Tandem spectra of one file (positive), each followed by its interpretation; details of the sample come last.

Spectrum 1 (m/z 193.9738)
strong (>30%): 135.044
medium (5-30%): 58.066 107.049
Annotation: Formula: undetermined. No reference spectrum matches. It comes off at 505 s.

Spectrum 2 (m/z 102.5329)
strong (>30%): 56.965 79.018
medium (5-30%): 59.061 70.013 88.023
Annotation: Formula: undetermined. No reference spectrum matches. It comes off at 506 s.

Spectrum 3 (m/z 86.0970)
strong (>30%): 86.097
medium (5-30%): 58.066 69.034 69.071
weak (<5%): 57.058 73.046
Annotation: Likely formula C5H11N ([M+H]+, ion C5H12N+). Confidence 0.89. It comes off at 508 s.
Assigned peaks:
  m/z 58.066 C3H8N+ (C2H4 lost)
  m/z 69.071 C5H9+ (NH3 lost)
  m/z 86.097 C5H12N+ (precursor)
Structure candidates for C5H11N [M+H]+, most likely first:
  Piperidine, C1CCNCC1 (0.40)
  3-methylbutan-1-imine, CC(C)CC=N (0.10)
  2-methylbutan-1-imine, CCC(C)C=N (0.04)
  something else (0.46)

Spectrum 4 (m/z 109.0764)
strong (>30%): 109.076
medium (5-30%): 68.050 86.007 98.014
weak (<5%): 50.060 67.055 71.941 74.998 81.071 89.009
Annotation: Composition C6H9N2+; not identified further. It comes off at 511 s.

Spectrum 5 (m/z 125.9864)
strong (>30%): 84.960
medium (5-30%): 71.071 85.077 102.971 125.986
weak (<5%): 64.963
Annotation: Likely inorganic or metal-containing ion. Confidence 0.65. It comes off at 513 s.

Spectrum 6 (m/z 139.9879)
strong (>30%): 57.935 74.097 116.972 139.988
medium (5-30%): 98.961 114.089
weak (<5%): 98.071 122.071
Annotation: Likely inorganic or metal-containing ion. A better scan would help confirm this. Confidence 0.78. It comes off at 514 s.

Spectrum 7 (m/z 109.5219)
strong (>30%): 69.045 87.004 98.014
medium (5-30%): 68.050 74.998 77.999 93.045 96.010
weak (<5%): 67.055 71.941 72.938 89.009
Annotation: Formula: undetermined. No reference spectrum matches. It comes off at 518 s.

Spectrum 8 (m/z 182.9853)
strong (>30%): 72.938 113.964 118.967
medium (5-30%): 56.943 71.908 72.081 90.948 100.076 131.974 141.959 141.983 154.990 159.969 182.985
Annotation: Likely inorganic or metal-containing ion. Confidence 0.80. It comes off at 518 s.

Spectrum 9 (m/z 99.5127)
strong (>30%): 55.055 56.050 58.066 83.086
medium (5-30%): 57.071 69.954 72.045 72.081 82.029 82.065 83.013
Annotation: Formula: undetermined. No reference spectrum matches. It comes off at 521 s.

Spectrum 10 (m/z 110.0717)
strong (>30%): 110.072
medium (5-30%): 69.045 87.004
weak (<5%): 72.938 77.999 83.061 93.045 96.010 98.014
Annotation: Ion formula probably C5H8N3+. It comes off at 522 s.

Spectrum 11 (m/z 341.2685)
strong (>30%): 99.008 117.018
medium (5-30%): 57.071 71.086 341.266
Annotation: Likely Bis(2-ethylhexyl), CCCCC(CC)COC(=O)C=CC(=O)OCC(CC)CCCC (C20H36O4, [M+H]+). Likely class: Fatty Acyls. Confidence 0.79. It comes off at 523 s.
Assigned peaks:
  m/z 57.071 C4H9+ (*CCCC)
  m/z 71.086 C5H11+
  m/z 99.008 C4H3O3+
  m/z 117.018 C4H5O4+
  m/z 341.266 C20H37O4+ (precursor)
Structure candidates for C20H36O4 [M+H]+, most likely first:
  Bis(2-ethylhexyl), CCCCC(CC)COC(=O)C=CC(=O)OCC(CC)CCCC (0.79)
  something else (0.21)

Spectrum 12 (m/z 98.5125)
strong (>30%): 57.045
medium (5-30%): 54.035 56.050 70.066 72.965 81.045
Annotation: Formula: undetermined. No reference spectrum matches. It comes off at 525 s.

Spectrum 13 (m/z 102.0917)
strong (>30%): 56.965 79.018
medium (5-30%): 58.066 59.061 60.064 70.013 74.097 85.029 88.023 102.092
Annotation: Composition C5H12NO+; not identified further. Possibly formed in the source. Much of the strong signal is not assigned to this ion. It comes off at 526 s.

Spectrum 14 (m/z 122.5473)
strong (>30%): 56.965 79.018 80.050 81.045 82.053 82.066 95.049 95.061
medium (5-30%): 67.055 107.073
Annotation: Formula: undetermined. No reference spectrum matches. It comes off at 526 s.

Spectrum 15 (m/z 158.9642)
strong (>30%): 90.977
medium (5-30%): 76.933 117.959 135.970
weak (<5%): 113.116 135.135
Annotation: Likely inorganic or metal-containing ion. Confidence 0.80. It comes off at 527 s.

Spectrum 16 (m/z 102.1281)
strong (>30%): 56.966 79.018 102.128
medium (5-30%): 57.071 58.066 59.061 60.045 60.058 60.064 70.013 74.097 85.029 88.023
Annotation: Ion formula probably C6H16N+. Much of the strong signal is not assigned to this ion. It comes off at 528 s.

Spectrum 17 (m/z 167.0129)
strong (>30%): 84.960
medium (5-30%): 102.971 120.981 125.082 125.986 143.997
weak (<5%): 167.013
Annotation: Likely inorganic or metal-containing ion. Confidence 0.80. It comes off at 529 s.

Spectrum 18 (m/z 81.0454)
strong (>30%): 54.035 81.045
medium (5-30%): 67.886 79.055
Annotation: Likely formula C4H4N2 ([M+H]+, ion C4H5N2+). Confidence 0.72. It comes off at 531 s.
Assigned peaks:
  m/z 54.035 C3H4N+ (HCN lost)
  m/z 81.045 C4H5N2+ (precursor)
Structure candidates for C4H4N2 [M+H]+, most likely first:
  Pyrimidine, c1cncnc1 (0.12)
  Pyrazine, c1cnccn1 (0.08)
  something else (0.80)

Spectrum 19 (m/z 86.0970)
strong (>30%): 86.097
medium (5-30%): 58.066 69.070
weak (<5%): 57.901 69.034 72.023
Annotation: Mass differences fit NH3 to 69.070, C2H4 to 58.066. Low-mass fragments fit 69.070 C5H9+, 58.066 C3H8N+. Formula: undetermined. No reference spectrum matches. It comes off at 532 s.

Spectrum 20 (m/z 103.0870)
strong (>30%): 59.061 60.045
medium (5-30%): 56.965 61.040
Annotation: Likely formula C4H10N2O ([M+H]+, ion C4H11N2O+). Confidence 0.90. It comes off at 536 s.
Assigned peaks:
  m/z 59.061 C2H7N2+ (C2H4O lost)
  m/z 60.045 C2H6NO+ (C2H5N lost)
Structure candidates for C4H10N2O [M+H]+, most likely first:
  2,5-dimethyl-1,3,4-oxadiazolidine, CC1NNC(C)O1 (0.09)
  3,5-dimethyl-1,2,4-oxadiazolidine, CC1NOC(C)N1 (0.03)
  something else (0.88)

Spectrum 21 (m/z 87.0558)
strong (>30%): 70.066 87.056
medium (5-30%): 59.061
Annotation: Composition C3H7N2O+; not identified further. A better scan would help confirm this. It comes off at 537 s.

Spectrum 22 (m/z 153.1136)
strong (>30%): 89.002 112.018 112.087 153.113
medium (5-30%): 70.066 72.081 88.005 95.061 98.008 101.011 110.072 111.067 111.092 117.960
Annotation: Ion formula probably C7H13N4+. It comes off at 537 s.

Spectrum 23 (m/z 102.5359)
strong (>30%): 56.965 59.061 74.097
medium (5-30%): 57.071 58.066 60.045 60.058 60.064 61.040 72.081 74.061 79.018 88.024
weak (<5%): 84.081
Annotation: Formula: undetermined. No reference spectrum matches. It comes off at 538 s.

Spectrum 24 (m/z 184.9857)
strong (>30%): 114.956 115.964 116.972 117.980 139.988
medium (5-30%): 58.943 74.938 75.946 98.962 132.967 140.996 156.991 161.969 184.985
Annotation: Likely inorganic or metal-containing ion. Confidence 0.80. It comes off at 538 s.

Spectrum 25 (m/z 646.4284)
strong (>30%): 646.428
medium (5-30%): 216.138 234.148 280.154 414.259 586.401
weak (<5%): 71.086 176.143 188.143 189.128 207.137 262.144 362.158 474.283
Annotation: Likely formula C35H61NO8 ([M+Na]+, ion C35H61NNaO8+). A better scan would help confirm this. Confidence 0.70. It comes off at 541 s.
Assigned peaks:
  m/z 71.086 C5H11+
  m/z 176.143 C12H18N+
  m/z 188.143 C13H18N+
  m/z 189.128 C13H17O+
  m/z 234.148 C12H21NNaO2+
  m/z 262.144 C15H20NO3+
  m/z 362.158 C17H25NNaO6+
  m/z 474.283 C25H41NNaO6+ (C10H20O2 lost)
  m/z 646.428 C35H61NNaO8+ (precursor)

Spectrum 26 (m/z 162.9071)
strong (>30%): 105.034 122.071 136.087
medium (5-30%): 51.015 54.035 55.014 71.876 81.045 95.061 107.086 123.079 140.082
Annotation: Formula: undetermined. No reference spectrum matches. It comes off at 541 s.

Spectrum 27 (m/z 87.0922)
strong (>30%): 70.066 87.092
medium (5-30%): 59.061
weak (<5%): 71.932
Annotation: Ion formula probably C4H11N2+. Confidence 0.86. It comes off at 541 s.
Assigned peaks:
  m/z 59.061 C2H7N2+ (C2H4 lost)
  m/z 70.066 C4H8N+ (NH3 lost)
  m/z 87.092 C4H11N2+ (precursor)
Structure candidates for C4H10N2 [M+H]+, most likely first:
  3-iminobutan-2-amine, CC(=N)C(C)N (0.28)
  1,3-dimethylaziridin-2-amine, CC1C(N)N1C (0.10)
  2-methylcyclopropane-1,1-diamine, CC1CC1(N)N (0.09)
  something else (0.53)

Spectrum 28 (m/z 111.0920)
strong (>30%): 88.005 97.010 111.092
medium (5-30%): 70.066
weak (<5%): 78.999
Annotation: Composition C6H11N2+; not identified further. A better scan would help confirm this. Much of the strong signal is not assigned to this ion. It comes off at 543 s.

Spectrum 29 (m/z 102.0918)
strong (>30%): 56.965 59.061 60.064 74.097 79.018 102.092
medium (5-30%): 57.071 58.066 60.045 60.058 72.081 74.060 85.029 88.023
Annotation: Composition C5H12NO+; not identified further. A better scan would help confirm this. It comes off at 547 s.

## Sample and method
Instrument: Q Exactive Plus
Extract: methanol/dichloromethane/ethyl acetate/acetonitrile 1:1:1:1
State: MO
Material: backyard soil
Setting: city: Blue Springs
Method: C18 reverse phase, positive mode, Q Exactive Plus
Project: Universtiy of Oklahoma USA soils 2019
